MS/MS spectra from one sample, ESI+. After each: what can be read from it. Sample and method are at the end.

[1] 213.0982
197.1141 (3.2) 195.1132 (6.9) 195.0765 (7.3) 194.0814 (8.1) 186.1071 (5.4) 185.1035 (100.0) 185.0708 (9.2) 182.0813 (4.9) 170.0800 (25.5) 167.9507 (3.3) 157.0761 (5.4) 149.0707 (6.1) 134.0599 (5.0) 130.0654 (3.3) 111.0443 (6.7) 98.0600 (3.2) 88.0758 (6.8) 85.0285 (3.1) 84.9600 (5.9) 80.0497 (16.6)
Mass differences fit CO to 185.1035. Best ion formula, uncertain: C8H13N4O3+. (p = 0.61). Retention time: 35 s.
Possible structures for C8H12N4O3 [M+H]+ (probability): CN(C=O)c1c(N)n(C)c(=O)n(C)c1=O: 0.49 | something else: 0.51

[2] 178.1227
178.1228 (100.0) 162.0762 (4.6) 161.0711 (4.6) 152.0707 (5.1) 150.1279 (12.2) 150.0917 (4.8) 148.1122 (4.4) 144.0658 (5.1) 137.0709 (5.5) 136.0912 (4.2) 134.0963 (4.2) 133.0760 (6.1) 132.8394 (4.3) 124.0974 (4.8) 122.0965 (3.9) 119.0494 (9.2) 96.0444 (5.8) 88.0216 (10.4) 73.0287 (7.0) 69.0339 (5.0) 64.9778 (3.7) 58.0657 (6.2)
Mass differences fit CO to 150.1279, C2H4 to 150.0917, CH2O to 148.1122, C3H9N to 119.0494. [M+H]+ of C11H15NO; a weak lead is 4-(Diethylamino)benzaldehyde, CCN(CC)c1ccc(C=O)cc1 or something close to it. Retention time: 244 s.

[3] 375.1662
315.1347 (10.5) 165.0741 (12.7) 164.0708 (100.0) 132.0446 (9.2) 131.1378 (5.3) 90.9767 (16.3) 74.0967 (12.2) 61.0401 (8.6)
Fragments with one fitting formula: 74.0967 C4H12N+. Candidate ion formulas, none certain: C18H23N4O5+ (81% of fragment height). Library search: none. Retention time: 250 s.

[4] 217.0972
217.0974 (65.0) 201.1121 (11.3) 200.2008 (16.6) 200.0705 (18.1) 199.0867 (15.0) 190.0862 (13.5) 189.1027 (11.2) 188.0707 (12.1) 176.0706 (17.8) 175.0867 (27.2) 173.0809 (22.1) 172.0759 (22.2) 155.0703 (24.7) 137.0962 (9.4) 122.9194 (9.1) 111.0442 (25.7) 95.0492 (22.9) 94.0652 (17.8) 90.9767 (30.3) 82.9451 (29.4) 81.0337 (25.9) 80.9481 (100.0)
Mass differences fit NH3 to 200.0705, H2O to 199.0867, C2H2O to 175.0867, CH3NO to 172.0759. Best ion formula, uncertain: C12H13N2O2+. Retention time: 246 s.

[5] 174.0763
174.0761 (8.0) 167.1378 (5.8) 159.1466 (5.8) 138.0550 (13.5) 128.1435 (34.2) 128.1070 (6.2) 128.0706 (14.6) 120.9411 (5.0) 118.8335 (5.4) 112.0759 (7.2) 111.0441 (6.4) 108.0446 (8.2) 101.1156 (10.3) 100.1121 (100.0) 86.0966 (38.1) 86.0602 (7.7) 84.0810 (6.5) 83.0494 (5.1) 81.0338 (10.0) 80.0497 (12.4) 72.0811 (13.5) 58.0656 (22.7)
Mass differences fit 2 H2O to 138.0550, CH2O2 to 128.0706. Best ion formula, uncertain: C7H12NO4+. Retention time: 245 s.

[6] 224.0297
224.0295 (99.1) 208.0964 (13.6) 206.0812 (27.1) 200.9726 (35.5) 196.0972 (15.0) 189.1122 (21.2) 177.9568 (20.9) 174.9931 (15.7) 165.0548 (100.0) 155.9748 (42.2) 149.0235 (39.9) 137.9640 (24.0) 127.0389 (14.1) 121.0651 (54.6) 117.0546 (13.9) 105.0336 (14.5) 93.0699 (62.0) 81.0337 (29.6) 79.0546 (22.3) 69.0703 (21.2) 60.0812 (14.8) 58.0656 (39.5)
No formula scored well. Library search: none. Retention time: 78 s.

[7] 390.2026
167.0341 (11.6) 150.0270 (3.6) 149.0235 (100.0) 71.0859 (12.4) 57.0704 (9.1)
Fragments with one fitting formula: 71.0859 C5H11+, 57.0704 C4H9+. No formula scored well. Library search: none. Retention time: 221 s.

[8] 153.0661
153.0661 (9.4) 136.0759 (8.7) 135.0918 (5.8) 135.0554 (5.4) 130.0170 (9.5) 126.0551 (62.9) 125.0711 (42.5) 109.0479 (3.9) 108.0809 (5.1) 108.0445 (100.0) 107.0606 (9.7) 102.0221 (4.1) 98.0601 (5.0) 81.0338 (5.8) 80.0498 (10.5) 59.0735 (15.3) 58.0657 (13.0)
Mass differences fit HCN to 126.0551, CO to 125.0711, CH3NO to 108.0445. C7H9N2O2+; most likely C7H8N2O2 as [M+H]+. No structure assigned. (p = 0.85). Retention time: 185 s.

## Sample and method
Species: Homo sapiens
MS platform: Q Exactive
Study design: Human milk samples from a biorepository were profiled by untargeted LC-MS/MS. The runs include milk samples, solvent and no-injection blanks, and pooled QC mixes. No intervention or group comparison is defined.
Material: human milk
